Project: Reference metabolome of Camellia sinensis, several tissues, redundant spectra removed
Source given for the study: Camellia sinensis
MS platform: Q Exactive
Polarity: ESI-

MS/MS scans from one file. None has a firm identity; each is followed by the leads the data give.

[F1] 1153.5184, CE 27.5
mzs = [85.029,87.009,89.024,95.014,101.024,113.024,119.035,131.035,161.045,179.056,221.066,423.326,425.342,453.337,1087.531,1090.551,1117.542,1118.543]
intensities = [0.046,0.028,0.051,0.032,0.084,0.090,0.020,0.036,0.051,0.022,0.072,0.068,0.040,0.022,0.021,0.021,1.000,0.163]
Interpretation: Losses from the precursor: HCl to 1117.542. Small ions: 113.024 C5H5O3-, 101.024 C4H5O3-, 89.024 C3H5O3-.

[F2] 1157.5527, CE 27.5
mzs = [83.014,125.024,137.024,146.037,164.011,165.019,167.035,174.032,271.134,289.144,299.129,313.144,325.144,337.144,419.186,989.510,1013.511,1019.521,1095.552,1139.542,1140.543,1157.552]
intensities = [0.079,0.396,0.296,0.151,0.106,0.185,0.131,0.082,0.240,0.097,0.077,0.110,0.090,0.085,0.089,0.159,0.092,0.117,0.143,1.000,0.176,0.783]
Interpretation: Losses from the precursor: H2O to 1139.542. Small ions: 125.024 C6H5O3-, 83.014 C4H3O2-.

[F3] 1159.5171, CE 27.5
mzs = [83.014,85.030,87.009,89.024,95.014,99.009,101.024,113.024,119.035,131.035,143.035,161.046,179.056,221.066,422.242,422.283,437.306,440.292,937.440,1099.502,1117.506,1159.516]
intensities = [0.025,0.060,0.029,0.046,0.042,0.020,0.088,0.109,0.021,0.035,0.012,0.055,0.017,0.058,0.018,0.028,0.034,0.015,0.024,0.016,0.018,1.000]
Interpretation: Losses from the precursor: C2H2O to 1117.506. Tentative composition C55H83O26-.

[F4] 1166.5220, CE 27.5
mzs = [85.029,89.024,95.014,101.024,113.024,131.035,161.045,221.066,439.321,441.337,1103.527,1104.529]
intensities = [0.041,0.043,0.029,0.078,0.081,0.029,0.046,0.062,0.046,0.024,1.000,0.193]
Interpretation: Small ions: 113.024 C5H5O3-, 101.024 C4H5O3-.

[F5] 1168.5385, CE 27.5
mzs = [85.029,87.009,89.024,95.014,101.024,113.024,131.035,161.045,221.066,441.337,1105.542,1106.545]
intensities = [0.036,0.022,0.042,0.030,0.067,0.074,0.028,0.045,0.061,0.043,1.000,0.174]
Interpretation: Small ions: 113.024 C5H5O3-, 101.024 C4H5O3-.

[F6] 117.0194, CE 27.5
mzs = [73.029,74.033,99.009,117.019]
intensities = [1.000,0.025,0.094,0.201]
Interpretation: Losses from the precursor: CO2 to 73.029. [M-H]- of C4H6O4, probably Succinic acid, O=C(O)CCC(=O)O.
Possible structures for C4H6O4 [M-H]- (probability): Succinic acid, O=C(O)CCC(=O)O (73%); not listed (27%)

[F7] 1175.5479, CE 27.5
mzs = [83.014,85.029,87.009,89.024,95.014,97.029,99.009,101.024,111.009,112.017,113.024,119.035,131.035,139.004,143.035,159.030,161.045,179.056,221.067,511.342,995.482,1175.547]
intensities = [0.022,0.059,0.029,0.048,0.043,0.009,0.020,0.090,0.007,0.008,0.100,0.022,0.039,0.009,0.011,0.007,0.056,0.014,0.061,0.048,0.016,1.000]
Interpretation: C56H87O26-; most likely C56H88O26 as [M-H]-. No structure assigned.

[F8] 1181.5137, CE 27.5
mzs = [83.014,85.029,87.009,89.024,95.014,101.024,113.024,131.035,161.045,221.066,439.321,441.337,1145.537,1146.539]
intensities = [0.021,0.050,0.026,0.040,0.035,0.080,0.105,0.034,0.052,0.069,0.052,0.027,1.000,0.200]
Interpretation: Losses from the precursor: HCl to 1145.537. Small ions: 113.024 C5H5O3-, 101.024 C4H5O3-.

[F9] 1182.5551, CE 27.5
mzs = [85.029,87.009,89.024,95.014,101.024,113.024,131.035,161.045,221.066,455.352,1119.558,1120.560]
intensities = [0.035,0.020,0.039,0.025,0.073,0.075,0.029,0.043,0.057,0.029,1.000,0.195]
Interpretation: Small ions: 113.024 C5H5O3-, 101.024 C4H5O3-.

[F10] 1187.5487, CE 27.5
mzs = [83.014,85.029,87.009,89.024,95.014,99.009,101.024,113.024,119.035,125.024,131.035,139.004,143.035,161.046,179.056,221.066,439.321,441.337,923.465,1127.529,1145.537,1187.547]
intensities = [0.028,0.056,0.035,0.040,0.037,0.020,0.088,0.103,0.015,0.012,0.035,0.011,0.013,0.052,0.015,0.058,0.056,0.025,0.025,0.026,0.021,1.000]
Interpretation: Losses from the precursor: C2H2O to 1145.537, C2H4O2 to 1127.529. Tentative composition C57H87O26-.

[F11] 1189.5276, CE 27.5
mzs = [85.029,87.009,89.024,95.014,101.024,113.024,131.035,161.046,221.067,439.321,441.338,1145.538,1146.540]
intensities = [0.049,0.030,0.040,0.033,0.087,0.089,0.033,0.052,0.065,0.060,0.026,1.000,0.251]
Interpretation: Losses from the precursor: CO2 to 1145.538. Small ions: 113.024 C5H5O3-, 101.024 C4H5O3-.

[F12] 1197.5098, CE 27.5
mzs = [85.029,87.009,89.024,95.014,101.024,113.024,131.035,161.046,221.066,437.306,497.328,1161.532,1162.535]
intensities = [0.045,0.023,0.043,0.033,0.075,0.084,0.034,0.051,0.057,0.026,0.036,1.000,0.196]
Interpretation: Losses from the precursor: HCl to 1161.532. Small ions: 113.024 C5H5O3-, 101.024 C4H5O3-.

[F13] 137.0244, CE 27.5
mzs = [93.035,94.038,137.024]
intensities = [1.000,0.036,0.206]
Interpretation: Losses from the precursor: CO2 to 93.035. [M-H]- of C7H6O3; best candidate, uncertain: Salicylic acid, O=C(O)c1ccccc1O.
Possible structures for C7H6O3 [M-H]- (probability): Salicylic acid, O=C(O)c1ccccc1O (52%); 4-Hydroxybenzoic acid, O=C(O)c1ccc(O)cc1 (18%); O=C(O)C1=CC(=CO)C=C1 (5%); not listed (25%)

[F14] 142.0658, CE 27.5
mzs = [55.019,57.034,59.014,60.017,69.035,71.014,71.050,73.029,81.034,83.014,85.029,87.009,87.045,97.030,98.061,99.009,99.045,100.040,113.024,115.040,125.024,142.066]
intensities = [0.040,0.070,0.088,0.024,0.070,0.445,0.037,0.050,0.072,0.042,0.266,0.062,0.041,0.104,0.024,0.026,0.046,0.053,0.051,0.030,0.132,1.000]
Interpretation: Unknown.

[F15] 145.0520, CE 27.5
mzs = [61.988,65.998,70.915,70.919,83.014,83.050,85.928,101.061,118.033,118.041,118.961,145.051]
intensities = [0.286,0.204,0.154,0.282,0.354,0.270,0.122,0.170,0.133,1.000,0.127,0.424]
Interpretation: Losses from the precursor: HCN to 118.041. Tentative composition C7H5N4-.

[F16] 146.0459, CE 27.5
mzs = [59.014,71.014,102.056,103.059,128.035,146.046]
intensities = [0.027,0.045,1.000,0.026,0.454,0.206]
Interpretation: Losses from the precursor: H2O to 128.035, CO2 to 102.056. [M-H]- of C5H9NO4, probably glutamic acid, NC(CCC(=O)O)C(=O)O. Class: Carboxylic acids and derivatives.
Possible structures for C5H9NO4 [M-H]- (probability): glutamic acid, NC(CCC(=O)O)C(=O)O (87%); not listed (13%)

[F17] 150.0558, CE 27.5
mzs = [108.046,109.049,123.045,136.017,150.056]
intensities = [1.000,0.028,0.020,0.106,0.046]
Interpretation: Losses from the precursor: C2H2O to 108.046. Small ions: 108.046 C6H6NO-. Candidate ion formulas, none certain: C8H8NO2- 0.84. If right, neutral C8H9NO2, [M-H]-.

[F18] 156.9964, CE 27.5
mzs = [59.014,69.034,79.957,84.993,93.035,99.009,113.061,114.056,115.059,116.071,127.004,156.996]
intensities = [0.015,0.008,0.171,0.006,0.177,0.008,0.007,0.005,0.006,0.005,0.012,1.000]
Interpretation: [M-H]- of C6H6O3S, probably Benzenesulfonic acid, O=S(=O)(O)c1ccccc1.
Possible structures for C6H6O3S [M-H]- (probability): Benzenesulfonic acid, O=S(=O)(O)c1ccccc1 (74%); not listed (26%)

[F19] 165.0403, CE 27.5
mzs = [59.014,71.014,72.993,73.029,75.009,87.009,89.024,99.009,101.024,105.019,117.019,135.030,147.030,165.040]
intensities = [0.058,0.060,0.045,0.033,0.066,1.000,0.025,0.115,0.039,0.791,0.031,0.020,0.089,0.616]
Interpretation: Losses from the precursor: C2H4O2 to 105.019. Tentative composition C5H9O6-. This spectrum alone may not be enough to confirm it.

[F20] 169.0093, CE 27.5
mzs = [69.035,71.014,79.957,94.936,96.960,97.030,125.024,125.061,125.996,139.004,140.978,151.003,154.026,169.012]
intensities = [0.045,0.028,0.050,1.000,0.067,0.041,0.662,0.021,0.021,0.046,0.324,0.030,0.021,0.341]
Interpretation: Losses from the precursor: C2H4 to 140.978.

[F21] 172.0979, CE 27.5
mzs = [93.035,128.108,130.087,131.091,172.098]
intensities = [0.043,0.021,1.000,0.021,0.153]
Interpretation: Losses from the precursor: C2H2O to 130.087. [M-H]- of C8H15NO3; a weak lead is N-acetyl-l-leucine, CC(=O)NC(CC(C)C)C(=O)O or something close to it. Class: Carboxylic acids and derivatives.
Possible structures for C8H15NO3 [M-H]- (probability): N-acetyl-l-leucine, CC(=O)NC(CC(C)C)C(=O)O (52%); N-Acetyl-allo-isoleucine, CCC(C)C(NC(C)=O)C(=O)O (19%); not listed (29%)

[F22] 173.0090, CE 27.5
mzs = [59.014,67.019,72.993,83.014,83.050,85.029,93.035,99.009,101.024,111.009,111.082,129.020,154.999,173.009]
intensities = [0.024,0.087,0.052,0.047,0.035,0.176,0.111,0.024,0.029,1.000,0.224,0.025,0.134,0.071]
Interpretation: Losses from the precursor: H2O to 154.999. Tentative composition C6H5O6-. This spectrum alone may not be enough to confirm it.
Possible structures for C6H6O6 [M-H]- (probability): Aconitic acid, O=C(O)C=C(CC(=O)O)C(=O)O (57%); 3,4-dihydroxyhexa-2,4-dienedioic acid, O=C(O)C=C(O)C(O)=CC(=O)O (4%); not listed (39%)
